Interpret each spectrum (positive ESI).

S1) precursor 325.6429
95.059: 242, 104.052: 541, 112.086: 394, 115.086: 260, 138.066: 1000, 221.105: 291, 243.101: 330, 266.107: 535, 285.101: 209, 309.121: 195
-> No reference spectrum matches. No formula scored well. By mass alone: 115.086 C5H11N2O+. tR 204 s.

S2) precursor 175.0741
101.001: 663, 103.053: 400 C8H7+ loss of C3H4O2, 106.064: 206, 115.054: 628 C9H7+ loss of C2H4O2, 117.069: 1000 C9H9+ loss of C2H2O2, 127.055: 153 C10H7+ loss of CH4O2, 128.062: 737, 130.066: 181, 134.957: 153, 155.060: 166
-> Ion C11H11O2+, likely [M+H]+ of C11H10O2; structure open. Estimated probability 0.76. tR 208 s.

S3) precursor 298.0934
110.070: 30, 119.035: 44 C5H3N4+ loss of C6H13NO3S, 128.107: 186 C7H14NO+ loss of C4H2N4O2S, 129.101: 61 C6H13N2O+ loss of C5H3N3O2S, 130.086: 143 C6H12NO2+ loss of C5H4N4OS, 136.061: 1000 C5H6N5+ loss of C6H10O3S, 137.065: 62, 147.112: 103, 156.101: 30, 164.996: 26
-> Ion C11H16N5O3S+, likely [M+H]+ of C11H15N5O3S; structure open. Estimated probability 0.82. tR 104 s.

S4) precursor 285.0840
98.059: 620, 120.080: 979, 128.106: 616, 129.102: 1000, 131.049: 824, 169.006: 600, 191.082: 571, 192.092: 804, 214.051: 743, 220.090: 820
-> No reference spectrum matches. No formula scored well. tR 112 s.

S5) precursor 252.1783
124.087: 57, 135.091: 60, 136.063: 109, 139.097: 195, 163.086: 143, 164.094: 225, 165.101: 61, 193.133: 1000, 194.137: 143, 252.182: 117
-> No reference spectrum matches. No formula scored well. tR 108 s.

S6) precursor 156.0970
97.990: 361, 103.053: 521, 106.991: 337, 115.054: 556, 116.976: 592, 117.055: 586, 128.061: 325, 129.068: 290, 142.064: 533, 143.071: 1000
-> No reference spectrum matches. No formula scored well. tR 201 s.

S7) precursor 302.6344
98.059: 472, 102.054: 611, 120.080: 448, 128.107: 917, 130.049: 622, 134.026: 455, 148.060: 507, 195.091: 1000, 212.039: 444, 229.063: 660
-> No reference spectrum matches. No formula scored well. By mass alone: 102.054 C4H8NO2+. tR 205 s.

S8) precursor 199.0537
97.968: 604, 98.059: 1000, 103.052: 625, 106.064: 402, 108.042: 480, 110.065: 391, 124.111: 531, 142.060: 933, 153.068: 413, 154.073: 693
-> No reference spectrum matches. No formula scored well. tR 118 s.

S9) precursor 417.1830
99.090: 857 C5H11N2+, 128.106: 878 C7H14NO+, 156.102: 640 C8H14NO2+, 206.119: 690 C12H16NO2+, 207.102: 407 C12H15O3+, 224.129: 558 C12H18NO3+ loss of C6H11NO6, 367.246: 604, 385.256: 1000, 399.272: 552, 417.185: 398 precursor
-> Ion formula probably C18H29N2O9+. A better scan would help confirm this. Estimated probability 0.76. tR 203 s.

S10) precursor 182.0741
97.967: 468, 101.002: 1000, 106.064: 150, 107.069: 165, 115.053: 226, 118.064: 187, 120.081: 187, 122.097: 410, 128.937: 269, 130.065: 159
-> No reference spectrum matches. No formula scored well. By mass alone: 122.097 C8H12N+. tR 116 s.

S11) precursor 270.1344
107.059: 101 C6H7N2+ loss of C8H9N3O, 135.091: 241 C8H11N2+ loss of C6H5N3O, 163.087: 1000 C9H11N2O+ loss of C5H5N3, 164.090: 83, 211.090: 21, 253.111: 21, 270.138: 52
-> Tentatively Endralazine, NNc1cc2c(nn1)CCN(C(=O)c1ccccc1)C2 or a related isomer (C14H15N5O, [M+H]+). A better scan would help confirm this. Estimated probability 0.50. tR 126 s.

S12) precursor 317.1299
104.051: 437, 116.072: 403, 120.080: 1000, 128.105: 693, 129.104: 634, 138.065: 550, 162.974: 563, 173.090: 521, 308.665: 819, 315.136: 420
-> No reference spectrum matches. No formula scored well. tR 207 s.

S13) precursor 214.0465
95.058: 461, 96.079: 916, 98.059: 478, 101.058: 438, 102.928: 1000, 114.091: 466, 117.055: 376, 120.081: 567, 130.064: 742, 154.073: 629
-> Ion formula probably C10H9NNaO3+. This ion alone may not settle the call. Much of the strong signal is not assigned to this ion. tR 109 s.

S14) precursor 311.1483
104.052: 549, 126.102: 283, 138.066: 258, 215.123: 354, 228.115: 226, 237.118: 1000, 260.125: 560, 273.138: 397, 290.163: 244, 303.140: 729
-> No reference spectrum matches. No formula scored well. tR 207 s.

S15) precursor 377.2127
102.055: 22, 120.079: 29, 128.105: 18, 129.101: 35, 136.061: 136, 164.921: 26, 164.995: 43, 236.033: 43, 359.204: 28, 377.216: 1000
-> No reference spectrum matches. No formula scored well. Precursor loses H2O to 359.204. By mass alone: 102.055 C4H8NO2+. tR 103 s.

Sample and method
Organism or sample type: Photorhabdus or Xenorhabdus
Instrument: impact
Preparation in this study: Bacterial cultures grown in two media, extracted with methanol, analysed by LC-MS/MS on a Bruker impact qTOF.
Extract: methanol
Material: bacterial culture extract
Method: Bruker impact qTOF LC-MS/MS
Study: PhotoXeno Thai screen
Keywords: Thailand, Bacteria, Xenorhabdus, Photorhabdus
